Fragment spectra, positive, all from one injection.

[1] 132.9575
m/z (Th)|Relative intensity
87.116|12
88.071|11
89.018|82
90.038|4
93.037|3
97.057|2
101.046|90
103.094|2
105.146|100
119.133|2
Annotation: Likely inorganic or metal-containing ion. This scan alone may not settle the call. Confidence 0.62. RT 10.5 min.

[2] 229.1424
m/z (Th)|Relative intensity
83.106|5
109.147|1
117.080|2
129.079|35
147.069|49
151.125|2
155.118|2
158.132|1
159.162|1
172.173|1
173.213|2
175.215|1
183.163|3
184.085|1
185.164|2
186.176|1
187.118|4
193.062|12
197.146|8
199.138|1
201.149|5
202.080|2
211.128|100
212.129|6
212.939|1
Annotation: Ion formula probably C12H21O4+. This scan alone may not settle the call. RT 10.5 min.

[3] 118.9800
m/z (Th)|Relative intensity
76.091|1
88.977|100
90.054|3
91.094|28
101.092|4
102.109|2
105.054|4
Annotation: Likely inorganic or metal-containing ion. This scan alone may not settle the call. Confidence 0.78. RT 10.5 min.

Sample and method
MS platform: LTQ Orbitrap Velos (Thermo Scientific)
Run type: pooled QC
Data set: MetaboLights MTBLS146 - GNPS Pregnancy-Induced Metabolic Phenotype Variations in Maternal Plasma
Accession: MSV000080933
